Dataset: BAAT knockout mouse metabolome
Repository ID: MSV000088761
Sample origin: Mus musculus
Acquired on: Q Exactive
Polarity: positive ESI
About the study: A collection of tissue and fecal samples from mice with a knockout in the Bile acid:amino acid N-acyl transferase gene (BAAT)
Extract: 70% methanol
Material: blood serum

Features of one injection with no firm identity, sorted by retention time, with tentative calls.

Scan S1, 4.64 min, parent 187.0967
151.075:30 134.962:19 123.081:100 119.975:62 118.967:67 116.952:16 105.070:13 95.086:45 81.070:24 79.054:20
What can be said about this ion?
Precursor loses 2 H2O to 151.075, CH2O2 + H2O to 123.081. Ion C9H15O4+, likely [M+H]+ of C9H14O4; structure open.

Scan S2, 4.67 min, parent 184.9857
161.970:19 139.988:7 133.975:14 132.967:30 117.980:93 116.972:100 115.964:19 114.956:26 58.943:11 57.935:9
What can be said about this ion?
Reads as inorganic or metal-containing ion.

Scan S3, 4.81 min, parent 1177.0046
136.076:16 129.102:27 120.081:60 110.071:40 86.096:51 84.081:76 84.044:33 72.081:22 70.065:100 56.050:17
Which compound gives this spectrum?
By mass alone: 120.081 C8H10N+, 84.081 C5H10N+, 70.065 C4H8N+.

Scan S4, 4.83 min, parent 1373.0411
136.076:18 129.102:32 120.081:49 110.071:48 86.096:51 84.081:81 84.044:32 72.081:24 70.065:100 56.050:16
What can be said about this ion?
By mass alone: 86.096 C5H12N+, 84.081 C5H10N+, 70.065 C4H8N+.

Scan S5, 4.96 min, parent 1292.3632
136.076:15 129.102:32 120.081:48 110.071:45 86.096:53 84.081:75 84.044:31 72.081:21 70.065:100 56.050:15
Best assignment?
By mass alone: 86.096 C5H12N+, 84.081 C5H10N+, 70.065 C4H8N+.

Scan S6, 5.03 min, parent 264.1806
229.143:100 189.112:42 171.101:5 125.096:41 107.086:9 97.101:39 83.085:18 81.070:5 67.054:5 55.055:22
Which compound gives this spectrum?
Precursor loses H2O + NH3 to 229.143. Tentatively 9-(3-hydroxypropoxy)-9-oxononanoic acid, O=C(O)CCCCCCCC(=O)OCCCO or a related isomer (C12H22O5, [M+NH4]+).
Candidates for C12H22O5 [M+NH4]+, with the chance of each: 9-(3-hydroxypropoxy)-9-oxononanoic acid, O=C(O)CCCCCCCC(=O)OCCCO: 0.31 | 9-(2-hydroxypropoxy)-9-oxononanoic acid, CC(O)COC(=O)CCCCCCCC(=O)O: 0.19 | something else: 0.50

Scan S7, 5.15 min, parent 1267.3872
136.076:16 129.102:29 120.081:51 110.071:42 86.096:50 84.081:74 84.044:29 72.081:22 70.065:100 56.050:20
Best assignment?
By mass alone: 120.081 C8H10N+, 84.081 C5H10N+, 70.065 C4H8N+.

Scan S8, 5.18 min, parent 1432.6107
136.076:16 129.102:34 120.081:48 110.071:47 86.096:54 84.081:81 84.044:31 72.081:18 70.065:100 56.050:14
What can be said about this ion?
By mass alone: 86.096 C5H12N+, 84.081 C5H10N+, 70.065 C4H8N+.
